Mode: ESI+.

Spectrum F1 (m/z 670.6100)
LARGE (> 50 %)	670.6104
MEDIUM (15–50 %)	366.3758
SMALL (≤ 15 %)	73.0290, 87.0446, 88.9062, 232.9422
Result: Ion formula C42H81NNaO3+; adduct and structure open. This ion alone may not settle the call. RT 392 s.

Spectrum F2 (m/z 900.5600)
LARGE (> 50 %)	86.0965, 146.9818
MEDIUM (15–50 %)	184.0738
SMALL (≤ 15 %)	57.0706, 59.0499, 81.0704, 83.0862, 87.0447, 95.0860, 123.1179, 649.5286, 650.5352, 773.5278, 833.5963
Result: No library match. No formula scored well. Small ions: 95.0860 C7H11+, 87.0447 C4H7O2+, 86.0965 C5H12N+, 81.0704 C6H9+, 57.0706 C4H9+. RT 398 s.

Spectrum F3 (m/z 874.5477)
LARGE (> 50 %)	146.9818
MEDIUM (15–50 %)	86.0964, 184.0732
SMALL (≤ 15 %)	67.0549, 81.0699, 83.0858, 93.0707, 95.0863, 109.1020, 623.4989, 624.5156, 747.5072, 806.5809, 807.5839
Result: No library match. No formula scored well. Small ions: 95.0863 C7H11+, 86.0964 C5H12N+, 81.0699 C6H9+, 67.0549 C5H7+. RT 402 s.

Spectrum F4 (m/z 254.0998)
LARGE (> 50 %)	87.0440 [C4H7O2+], 172.0967 [C8H14NO3+ loss of C2H3NaO2]
SMALL (≤ 15 %)	69.0703, 83.0863, 86.0606, 88.0482, 173.1005, 186.1152, 194.0820 [C10H12NO3+ loss of H5NaO2], 212.2409, 254.0993 [C10H17NNaO5+ (precursor)]
Result: [M+Na]+ of C10H17NO5; best candidate, uncertain: 2-[acetyl(2-acetyloxyethyl)amino]ethyl acetate, CC(=O)OCCN(CCOC(C)=O)C(C)=O. Likely class: Carboxylic acids and derivatives. Estimated probability 0.65. RT 391 s.
Structure candidates for C10H17NO5 [M+Na]+, most likely first: 2-[acetyl(2-acetyloxyethyl)amino]ethyl acetate, CC(=O)OCCN(CCOC(C)=O)C(C)=O, p=65%; something else, p=35%

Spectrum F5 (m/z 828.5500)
LARGE (> 50 %)	86.0964 [C5H12N+], 146.9818 [C2H5NaO4P+]
MEDIUM (15–50 %)	184.0735, 645.4843
SMALL (≤ 15 %)	57.0703 [C4H9+], 67.0545 [C5H7+], 71.0858 [C5H11+], 79.0543 [C6H7+], 81.0700 [C6H9+], 91.0542 [C7H7+], 95.0855 [C7H11+], 646.4883, 647.4956, 769.4787 [C43H71NaO8P+ loss of C3H9N]
Result: Likely formula C46H80NO8P ([M+Na]+, ion C46H80NNaO8P+). Likely class: Glycerophospholipids. Estimated probability 0.84. RT 406 s.

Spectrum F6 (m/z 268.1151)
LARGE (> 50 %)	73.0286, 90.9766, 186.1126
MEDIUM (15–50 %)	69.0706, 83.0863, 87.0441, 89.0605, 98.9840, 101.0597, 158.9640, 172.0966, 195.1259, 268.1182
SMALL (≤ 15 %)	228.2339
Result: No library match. No formula scored well. Small ions: 89.0605 C4H9O2+, 87.0441 C4H7O2+, 83.0863 C6H11+, 73.0286 C3H5O2+, 69.0706 C5H9+. RT 385 s.

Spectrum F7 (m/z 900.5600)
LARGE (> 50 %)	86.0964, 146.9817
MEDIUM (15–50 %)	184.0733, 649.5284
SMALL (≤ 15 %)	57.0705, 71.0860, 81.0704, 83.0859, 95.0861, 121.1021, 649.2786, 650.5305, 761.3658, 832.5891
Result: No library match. No formula scored well. Small ions: 95.0861 C7H11+, 86.0964 C5H12N+, 57.0705 C4H9+. RT 375 s.

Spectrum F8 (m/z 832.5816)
LARGE (> 50 %)	86.0964 [C5H12N+], 146.9818 [C2H5NaO4P+], 184.0734
MEDIUM (15–50 %)	649.5155
SMALL (≤ 15 %)	57.0703 [C4H9+], 67.0546 [C5H7+], 71.0731, 71.0857 [C5H11+], 81.0699 [C6H9+], 91.0540 [C7H7+], 95.0855 [C7H11+], 125.0000, 185.0767, 650.5156
Result: Ion formula probably C46H84NNaO8P+. Likely class: Glycerophospholipids. Estimated probability 0.81. RT 399 s.

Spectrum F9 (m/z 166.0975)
LARGE (> 50 %)	124.0870 [C6H10N3+ loss of C2H2O]
MEDIUM (15–50 %)	87.0440, 125.0836, 166.0974 [C8H12N3O+ (precursor)]
SMALL (≤ 15 %)	69.0452, 84.0453 [C4H6NO+ loss of C4H6N2], 84.9463, 102.9574, 116.9730, 120.0808, 125.0723, 125.0915, 125.9738, 148.0886
Result: Likely formula C8H11N3O ([M+H]+, ion C8H12N3O+). Estimated probability 0.86. RT 386 s.
Structure candidates for C8H11N3O [M+H]+, most likely first: N-(2,5-dimethylpyrimidin-4-yl)acetamide, CC(=O)Nc1nc(C)ncc1C (in silico), p=9%; CC(=O)Nc1cnc(C)nc1C (in silico), p=4%; CC(=O)Nc1nc(C)cnc1C (in silico), p=4%; something else, p=83%

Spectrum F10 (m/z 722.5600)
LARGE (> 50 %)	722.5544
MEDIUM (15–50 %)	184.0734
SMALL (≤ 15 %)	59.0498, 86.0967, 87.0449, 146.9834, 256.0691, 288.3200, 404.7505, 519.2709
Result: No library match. No formula scored well. Small ions: 87.0449 C4H7O2+, 86.0967 C5H12N+, 59.0498 C3H7O+. RT 378 s.

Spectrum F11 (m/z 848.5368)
LARGE (> 50 %)	146.9818 [C2H5NaO4P+]
MEDIUM (15–50 %)	86.0964 [C5H12N+], 184.0734
SMALL (≤ 15 %)	57.0703 [C4H9+], 81.0700 [C6H9+], 91.0575, 95.0856 [C7H11+], 299.0598, 355.0701, 575.5028, 597.4839, 598.4857, 721.4785, 780.5475
Result: Ion formula probably C45H80NNaO10P+. This ion alone may not settle the call. Estimated probability 0.81. RT 385 s.

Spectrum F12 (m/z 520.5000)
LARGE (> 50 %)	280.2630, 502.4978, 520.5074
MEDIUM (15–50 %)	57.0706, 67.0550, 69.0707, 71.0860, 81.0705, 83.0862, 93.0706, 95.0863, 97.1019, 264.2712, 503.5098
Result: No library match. No formula scored well. Small ions: 97.1019 C7H13+, 95.0863 C7H11+, 93.0706 C7H9+, 83.0862 C6H11+, 81.0705 C6H9+, 71.0860 C5H11+, 69.0707 C5H9+, 67.0550 C5H7+, 57.0706 C4H9+. RT 386 s.

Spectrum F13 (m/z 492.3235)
LARGE (> 50 %)	187.0366, 307.1083 [C16H20O4P+], 363.1715 [C20H28O4P+]
MEDIUM (15–50 %)	251.0463 [C12H12O4P+], 364.1746, 419.2345 [C24H36O4P+ loss of C4H11N], 453.3344
SMALL (≤ 15 %)	57.0703 [C4H9+], 252.0491, 308.1113, 363.1289, 420.2372, 475.2977 [C28H44O4P+ loss of NH3], 476.3128
Result: Ion formula probably C28H47NO4P+. Estimated probability 0.62. RT 377 s.
Structure candidates for C28H43O4P [M+NH4]+, most likely first: bis(2,4-ditert-butylphenyl) hydrogen phosphate, CC(C)(C)c1ccc(OP(=O)(O)Oc2ccc(C(C)(C)C)cc2C(C)(C)C)c(C(C)(C)C)c1, p=38%; something else, p=62%

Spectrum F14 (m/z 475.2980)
LARGE (> 50 %)	251.0463 [C12H12O4P+], 307.1082 [C16H20O4P+], 363.1718 [C20H28O4P+]
MEDIUM (15–50 %)	57.0703 [C4H9+], 364.1755, 419.2338 [C24H36O4P+ loss of C4H8]
SMALL (≤ 15 %)	167.0722, 251.0227, 252.0492, 307.0763, 308.1113, 363.1294, 420.2446, 431.3608
Result: Likely formula C28H43O4P ([M+H]+, ion C28H44O4P+). Estimated probability 0.89. RT 378 s.
Structure candidates for C28H43O4P [M+H]+, most likely first: bis(2,4-ditert-butylphenyl) hydrogen phosphate, CC(C)(C)c1ccc(OP(=O)(O)Oc2ccc(C(C)(C)C)cc2C(C)(C)C)c(C(C)(C)C)c1, p=30%; bis(2,6-ditert-butylphenyl) hydrogen phosphate, CC(C)(C)c1cccc(C(C)(C)C)c1OP(=O)(O)Oc1c(C(C)(C)C)cccc1C(C)(C)C, p=7%; CC(C)(C)CC(C)(C)c1ccc(OP(=O)(O)Oc2ccc(C(C)(C)CC(C)(C)C)cc2)cc1, p=4%; bis(3,5-ditert-butylphenyl) hydrogen phosphate, CC(C)(C)c1cc(OP(=O)(O)Oc2cc(C(C)(C)C)cc(C(C)(C)C)c2)cc(C(C)(C)C)c1, p=3%; something else, p=56%

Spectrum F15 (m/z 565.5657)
LARGE (> 50 %)	282.2779 [C18H36NO+], 310.3152
MEDIUM (15–50 %)	281.2942 [C18H37N2+], 283.2814, 299.3044 [C18H39N2O+], 309.3254 [C20H41N2+], 311.3125, 327.3363 [C20H43N2O+]
SMALL (≤ 15 %)	90.9767, 158.9664, 226.9516, 282.2490, 300.3136, 328.3456
Result: Likely N-[2-(hexadecanoylamino)ethyl]octadecanamide, CCCCCCCCCCCCCCCCCC(=O)NCCNC(=O)CCCCCCCCCCCCCCC or a close isomer (C36H72N2O2, [M+H]+). Likely class: Fatty Acyls. Estimated probability 0.73. RT 403 s.
Structure candidates for C36H72N2O2 [M+H]+, most likely first: N-[2-(hexadecanoylamino)ethyl]octadecanamide, CCCCCCCCCCCCCCCCCC(=O)NCCNC(=O)CCCCCCCCCCCCCCC, p=73%; something else, p=27%

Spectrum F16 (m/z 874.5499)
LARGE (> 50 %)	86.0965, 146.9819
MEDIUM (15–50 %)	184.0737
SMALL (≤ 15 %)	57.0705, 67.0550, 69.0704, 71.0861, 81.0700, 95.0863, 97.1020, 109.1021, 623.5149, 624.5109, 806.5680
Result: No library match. No formula scored well. Small ions: 95.0863 C7H11+, 86.0965 C5H12N+, 81.0700 C6H9+, 67.0550 C5H7+. RT 381 s.

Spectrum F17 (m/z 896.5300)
LARGE (> 50 %)	86.0964 [C5H12N+], 146.9818 [C2H5NaO4P+], 466.5356 [C32H68N+]
MEDIUM (15–50 %)	467.5472, 645.4987
SMALL (≤ 15 %)	91.0545 [C7H7+], 131.0871, 184.0751 [C12H10NO+], 386.9518, 410.0368, 411.8850, 466.0524, 646.4955, 769.4916
Result: Ion formula probably C45H80NNaO13P+. This ion alone may not settle the call. Estimated probability 0.51. RT 379 s.

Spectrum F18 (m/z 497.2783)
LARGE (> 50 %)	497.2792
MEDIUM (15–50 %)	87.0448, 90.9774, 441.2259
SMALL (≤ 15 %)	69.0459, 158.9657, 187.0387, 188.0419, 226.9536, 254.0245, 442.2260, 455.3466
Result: Ion formula C28H43NaO4P+; adduct and structure open. This ion alone may not settle the call. RT 379 s.

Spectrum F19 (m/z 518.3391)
LARGE (> 50 %)	307.1079 [C16H20O4P+], 363.1718 [C20H28O4P+]
MEDIUM (15–50 %)	251.0464 [C12H12O4P+], 364.1757, 419.2347 [C24H36O4P+ loss of C6H13N], 420.2380, 475.2963 [C28H44O4P+ loss of C2H5N]
SMALL (≤ 15 %)	57.0707 [C4H9+], 280.2673, 307.0756, 308.1161, 447.3539, 490.3946, 502.5083
Result: Ion formula probably C30H49NO4P+. Estimated probability 0.70. RT 377 s.

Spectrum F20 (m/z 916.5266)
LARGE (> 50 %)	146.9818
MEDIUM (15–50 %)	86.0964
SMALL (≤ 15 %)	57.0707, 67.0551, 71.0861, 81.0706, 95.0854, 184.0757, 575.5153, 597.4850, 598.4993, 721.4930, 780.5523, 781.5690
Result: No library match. No formula scored well. Small ions: 95.0854 C7H11+, 86.0964 C5H12N+, 81.0706 C6H9+, 67.0551 C5H7+, 57.0707 C4H9+. RT 403 s.

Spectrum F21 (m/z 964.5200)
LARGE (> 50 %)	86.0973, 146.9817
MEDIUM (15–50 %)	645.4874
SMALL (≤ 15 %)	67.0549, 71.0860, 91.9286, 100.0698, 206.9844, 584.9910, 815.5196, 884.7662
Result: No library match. No formula scored well. Small ions: 86.0973 C5H12N+, 71.0860 C5H11+. RT 398 s.

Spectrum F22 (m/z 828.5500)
LARGE (> 50 %)	86.0964 [C5H12N+], 146.9817 [C2H5NaO4P+]
MEDIUM (15–50 %)	184.0733, 645.4846
SMALL (≤ 15 %)	57.0703 [C4H9+], 67.0545 [C5H7+], 71.0857 [C5H11+], 79.0543 [C6H7+], 81.0699 [C6H9+], 91.0542 [C7H7+], 95.0854 [C7H11+], 646.4880, 647.4993, 769.4775 [C43H71NaO8P+ loss of C3H9N]
Result: Likely formula C46H80NO8P ([M+Na]+, ion C46H80NNaO8P+). Likely class: Glycerophospholipids. Estimated probability 0.83. RT 374 s.

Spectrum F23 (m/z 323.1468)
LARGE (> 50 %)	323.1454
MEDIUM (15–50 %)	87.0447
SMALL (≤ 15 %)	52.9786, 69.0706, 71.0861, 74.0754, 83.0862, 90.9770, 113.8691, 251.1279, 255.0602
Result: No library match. No formula scored well. Small ions: 87.0447 C4H7O2+, 83.0862 C6H11+, 71.0861 C5H11+, 69.0706 C5H9+. RT 400 s.

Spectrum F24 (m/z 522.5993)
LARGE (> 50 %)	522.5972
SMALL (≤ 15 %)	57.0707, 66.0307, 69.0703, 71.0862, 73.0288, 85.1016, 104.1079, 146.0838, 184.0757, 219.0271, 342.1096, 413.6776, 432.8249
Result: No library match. No formula scored well. Small ions: 104.1079 C5H14NO+, 85.1016 C6H13+, 73.0288 C3H5O2+, 71.0862 C5H11+, 69.0703 C5H9+, 57.0707 C4H9+. RT 380 s.

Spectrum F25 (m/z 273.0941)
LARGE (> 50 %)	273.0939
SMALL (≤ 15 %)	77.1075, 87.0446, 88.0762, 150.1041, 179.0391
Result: Ion formula probably C10H18NaO7+. This ion alone may not settle the call. RT 395 s.

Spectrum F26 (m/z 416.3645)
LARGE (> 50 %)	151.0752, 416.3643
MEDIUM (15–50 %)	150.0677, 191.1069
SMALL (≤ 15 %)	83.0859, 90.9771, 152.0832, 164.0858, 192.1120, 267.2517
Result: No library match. Candidate ion formulas, none certain: C24H51NO2P+ (score 0.12, explains 77%). Small ions: 83.0859 C6H11+. RT 389 s.

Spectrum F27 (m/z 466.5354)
LARGE (> 50 %)	466.5351 [C32H68N+ (precursor)]
SMALL (≤ 15 %)	57.0707 [C4H9+], 71.0863 [C5H11+], 73.0288, 83.0182, 83.0864 [C6H11+], 85.1019 [C6H13+], 90.9778, 133.0872, 165.9877, 242.2865, 369.0916, 369.9482, 379.9873
Result: Ion formula probably C32H68N+. Likely class: Organonitrogen compounds. Estimated probability 0.78. RT 405 s.

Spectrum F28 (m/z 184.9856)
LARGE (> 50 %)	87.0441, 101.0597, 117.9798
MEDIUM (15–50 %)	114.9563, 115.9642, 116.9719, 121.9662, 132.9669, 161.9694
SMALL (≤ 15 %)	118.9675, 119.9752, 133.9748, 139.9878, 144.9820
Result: Likely inorganic or metal-containing ion. Estimated probability 0.80. RT 404 s.

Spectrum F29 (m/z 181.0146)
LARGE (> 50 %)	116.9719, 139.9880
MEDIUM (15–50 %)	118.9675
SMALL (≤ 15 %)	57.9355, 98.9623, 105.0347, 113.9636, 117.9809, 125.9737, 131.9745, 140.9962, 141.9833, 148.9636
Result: Likely inorganic or metal-containing ion. Estimated probability 0.80. RT 381 s.

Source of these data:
Organism: Homo sapiens
Acquired on: Q Exactive
Preparation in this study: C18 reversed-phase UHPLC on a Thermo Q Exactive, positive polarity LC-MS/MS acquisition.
Method: C18 RP-UHPLC, positive mode, Q Exactive
Material: blood plasma
Title: ONR HumanStudy
